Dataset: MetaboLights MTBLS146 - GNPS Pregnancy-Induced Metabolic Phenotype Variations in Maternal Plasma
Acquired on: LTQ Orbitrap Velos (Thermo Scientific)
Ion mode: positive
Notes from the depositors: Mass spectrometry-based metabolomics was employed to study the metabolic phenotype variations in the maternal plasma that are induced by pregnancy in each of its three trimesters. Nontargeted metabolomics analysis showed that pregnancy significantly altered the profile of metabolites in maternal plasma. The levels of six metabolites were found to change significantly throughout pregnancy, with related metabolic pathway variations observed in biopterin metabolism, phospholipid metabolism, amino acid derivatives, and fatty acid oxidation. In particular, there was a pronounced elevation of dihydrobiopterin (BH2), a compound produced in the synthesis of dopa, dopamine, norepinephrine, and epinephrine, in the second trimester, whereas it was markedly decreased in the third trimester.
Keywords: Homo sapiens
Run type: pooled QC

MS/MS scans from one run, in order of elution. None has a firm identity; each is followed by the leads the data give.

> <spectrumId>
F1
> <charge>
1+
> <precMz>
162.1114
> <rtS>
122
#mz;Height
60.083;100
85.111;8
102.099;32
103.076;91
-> The ion is C7H16NO3+. A better scan would help confirm this. Much of the strong signal is not assigned to this ion.

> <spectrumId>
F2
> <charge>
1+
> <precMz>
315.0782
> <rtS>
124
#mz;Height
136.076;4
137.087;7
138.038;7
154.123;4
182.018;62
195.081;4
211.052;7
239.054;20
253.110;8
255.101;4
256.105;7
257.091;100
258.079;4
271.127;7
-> Ion formula probably C10H16N2NaO8+. A better scan would help confirm this. Much of the strong signal is not assigned to this ion.

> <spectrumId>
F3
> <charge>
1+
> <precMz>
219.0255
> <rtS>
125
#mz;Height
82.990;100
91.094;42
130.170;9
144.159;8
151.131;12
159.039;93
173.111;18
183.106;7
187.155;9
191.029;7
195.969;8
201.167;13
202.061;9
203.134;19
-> Likely inorganic or metal-containing ion. A better scan would help confirm this.

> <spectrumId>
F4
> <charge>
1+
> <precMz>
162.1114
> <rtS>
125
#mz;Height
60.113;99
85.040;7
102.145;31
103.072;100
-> Ion formula probably C7H16NO3+. A better scan would help confirm this. Much of the strong signal is not assigned to this ion.

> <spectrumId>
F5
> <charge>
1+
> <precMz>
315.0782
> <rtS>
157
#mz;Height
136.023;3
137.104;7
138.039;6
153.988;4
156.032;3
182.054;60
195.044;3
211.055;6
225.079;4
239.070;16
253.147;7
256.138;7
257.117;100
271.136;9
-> Ion formula probably C10H16N2NaO8+. A better scan would help confirm this. Much of the strong signal is not assigned to this ion.

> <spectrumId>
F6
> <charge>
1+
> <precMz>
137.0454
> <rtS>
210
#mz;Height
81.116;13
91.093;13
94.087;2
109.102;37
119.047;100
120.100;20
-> Ion formula probably C5H5N4O+. A better scan would help confirm this. Much of the strong signal is not assigned to this ion.

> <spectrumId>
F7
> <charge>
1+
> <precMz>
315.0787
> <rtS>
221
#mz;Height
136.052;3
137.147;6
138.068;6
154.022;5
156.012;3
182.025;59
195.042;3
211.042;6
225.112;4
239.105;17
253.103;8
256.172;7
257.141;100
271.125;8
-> Ion formula probably C10H16N2NaO8+. A better scan would help confirm this. Much of the strong signal is not assigned to this ion.

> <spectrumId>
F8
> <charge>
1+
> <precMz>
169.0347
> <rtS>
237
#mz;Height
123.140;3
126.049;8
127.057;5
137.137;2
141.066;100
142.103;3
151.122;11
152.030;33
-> The ion is C5H5N4O3+. A better scan would help confirm this. Much of the strong signal is not assigned to this ion.

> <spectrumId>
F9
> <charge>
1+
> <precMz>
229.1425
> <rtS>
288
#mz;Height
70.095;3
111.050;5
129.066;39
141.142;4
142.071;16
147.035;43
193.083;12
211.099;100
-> Ion formula probably C12H21O4+. A better scan would help confirm this. Much of the strong signal is not assigned to this ion.

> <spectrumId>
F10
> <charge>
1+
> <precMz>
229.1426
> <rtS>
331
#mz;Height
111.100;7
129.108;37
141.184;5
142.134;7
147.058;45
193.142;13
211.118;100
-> The ion is C12H21O4+. A better scan would help confirm this. Much of the strong signal is not assigned to this ion.

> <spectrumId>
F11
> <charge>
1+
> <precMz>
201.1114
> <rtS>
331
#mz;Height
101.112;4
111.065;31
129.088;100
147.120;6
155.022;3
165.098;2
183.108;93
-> Ion formula probably C10H17O4+. A better scan would help confirm this. Much of the strong signal is not assigned to this ion.

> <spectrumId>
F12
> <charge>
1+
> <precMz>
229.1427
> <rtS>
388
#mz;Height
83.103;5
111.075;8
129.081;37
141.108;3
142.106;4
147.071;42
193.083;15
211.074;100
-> The ion is C12H21O4+. A better scan would help confirm this. Much of the strong signal is not assigned to this ion.

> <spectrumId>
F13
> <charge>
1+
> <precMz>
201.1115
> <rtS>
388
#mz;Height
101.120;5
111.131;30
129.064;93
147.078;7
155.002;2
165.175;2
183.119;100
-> Ion formula probably C10H17O4+. A better scan would help confirm this. Much of the strong signal is not assigned to this ion.

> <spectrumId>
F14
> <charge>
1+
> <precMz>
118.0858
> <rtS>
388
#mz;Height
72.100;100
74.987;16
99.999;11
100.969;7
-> Ion formula probably C5H12NO2+. Much of the strong signal is not assigned to this ion.

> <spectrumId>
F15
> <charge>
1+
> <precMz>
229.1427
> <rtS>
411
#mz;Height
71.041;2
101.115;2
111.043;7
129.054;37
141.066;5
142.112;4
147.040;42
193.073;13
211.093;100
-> Ion formula probably C12H21O4+. A better scan would help confirm this. Much of the strong signal is not assigned to this ion.
